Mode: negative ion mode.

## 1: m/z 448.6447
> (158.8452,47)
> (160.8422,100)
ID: Likely inorganic or metal-containing ion. This scan alone may not settle the call. Observed at 321 s.

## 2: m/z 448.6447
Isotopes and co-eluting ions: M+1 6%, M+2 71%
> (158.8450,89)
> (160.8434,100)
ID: Likely inorganic or metal-containing ion. This scan alone may not settle the call. Observed at 322 s.

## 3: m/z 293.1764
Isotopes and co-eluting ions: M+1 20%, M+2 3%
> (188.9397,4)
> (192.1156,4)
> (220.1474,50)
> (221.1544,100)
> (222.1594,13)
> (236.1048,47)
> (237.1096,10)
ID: [M-H]- of C17H26O4; a weak lead is CC(C)(C)C1=CC(O)(CCC(=O)O)C=C(C(C)(C)C)C1=O or something close to it. Observed at 329 s.
Possible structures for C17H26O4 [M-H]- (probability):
  CC(C)(C)C1=CC(O)(CCC(=O)O)C=C(C(C)(C)C)C1=O 0.44
  2-(3,5-ditert-butyl-4-hydroxyphenoxy)propanoic acid, CC(Oc1cc(C(C)(C)C)c(O)c(C(C)(C)C)c1)C(=O)O 0.10
  none of these 0.46
Peak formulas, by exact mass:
  236.1048 = C13H16O4-•
  221.1544 = C14H21O2- (loss of C3H4O2)
  220.1474 = C14H20O2-•

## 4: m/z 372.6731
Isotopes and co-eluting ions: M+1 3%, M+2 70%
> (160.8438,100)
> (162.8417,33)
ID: Likely inorganic or metal-containing ion. This scan alone may not settle the call. Observed at 309 s.

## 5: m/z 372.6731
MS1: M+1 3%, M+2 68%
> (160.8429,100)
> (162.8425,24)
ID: Likely inorganic or metal-containing ion. This scan alone may not settle the call. Observed at 308 s.

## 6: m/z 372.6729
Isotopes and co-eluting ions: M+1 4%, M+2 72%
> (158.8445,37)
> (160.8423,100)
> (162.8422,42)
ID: Likely inorganic or metal-containing ion. This scan alone may not settle the call. Observed at 306 s.

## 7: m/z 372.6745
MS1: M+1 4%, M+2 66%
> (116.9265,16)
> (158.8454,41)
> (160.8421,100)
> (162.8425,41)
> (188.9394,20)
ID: Likely inorganic or metal-containing ion. This scan alone may not settle the call. Observed at 315 s.

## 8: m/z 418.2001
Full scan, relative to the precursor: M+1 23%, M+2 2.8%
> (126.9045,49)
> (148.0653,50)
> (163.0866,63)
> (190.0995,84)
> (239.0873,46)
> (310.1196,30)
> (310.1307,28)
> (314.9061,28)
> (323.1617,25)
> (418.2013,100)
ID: C22H24N7O2-; most likely C22H25N7O2 as [M-H]-. No structure assigned. This scan alone may not settle the call. Observed at 323 s.
Possible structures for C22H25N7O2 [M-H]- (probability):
  Cn1cc(-c2[nH]c3cc(NC(=O)C(N)C4CCCCC4)cc4c3c2C=NNC4=O)cn1 0.28
  none of these 0.72
Peak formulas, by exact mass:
  418.2013 = C22H24N7O2- precursor
  323.1617 = C17H19N6O- (loss of C5H5NO)
  310.1307 = C16H16N5O2-
  310.1196 = C15H14N6O2-•
  190.0995 = C10H12N3O-
  163.0866 = C7H9N5-•
  148.0653 = C8H8N2O-•

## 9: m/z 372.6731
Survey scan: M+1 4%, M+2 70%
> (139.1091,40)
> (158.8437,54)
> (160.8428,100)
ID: Likely inorganic or metal-containing ion. This scan alone may not settle the call. Observed at 305 s.

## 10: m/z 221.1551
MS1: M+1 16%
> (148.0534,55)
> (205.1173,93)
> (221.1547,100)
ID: Tentative composition C14H21O2-. This scan alone may not settle the call. Observed at 331 s.

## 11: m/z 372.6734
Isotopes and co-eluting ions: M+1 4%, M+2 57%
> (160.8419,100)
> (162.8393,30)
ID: Likely inorganic or metal-containing ion. This scan alone may not settle the call. Observed at 303 s.

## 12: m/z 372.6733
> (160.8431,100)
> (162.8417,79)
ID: Likely inorganic or metal-containing ion. This scan alone may not settle the call. Observed at 300 s.

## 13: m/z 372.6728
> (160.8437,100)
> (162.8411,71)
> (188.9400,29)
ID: Likely inorganic or metal-containing ion. This scan alone may not settle the call. Observed at 302 s.

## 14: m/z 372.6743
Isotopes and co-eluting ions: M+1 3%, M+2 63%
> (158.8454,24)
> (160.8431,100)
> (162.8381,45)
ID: Likely inorganic or metal-containing ion. This scan alone may not settle the call. Observed at 321 s.

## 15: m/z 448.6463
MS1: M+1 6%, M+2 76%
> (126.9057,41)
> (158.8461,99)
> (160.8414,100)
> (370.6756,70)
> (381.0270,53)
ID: Likely inorganic or metal-containing ion. This scan alone may not settle the call. Observed at 323 s.

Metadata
Organism: Asparagopsis taxiformis
Mass spectrometer: Bruker timsTOF
Study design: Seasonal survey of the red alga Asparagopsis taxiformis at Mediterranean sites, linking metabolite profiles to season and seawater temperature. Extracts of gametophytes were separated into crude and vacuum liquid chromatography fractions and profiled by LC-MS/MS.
Sample: material: gametophyte thalli; time: Winter; sampling year: 2021; site: Bat galim; sample source: sample
Study: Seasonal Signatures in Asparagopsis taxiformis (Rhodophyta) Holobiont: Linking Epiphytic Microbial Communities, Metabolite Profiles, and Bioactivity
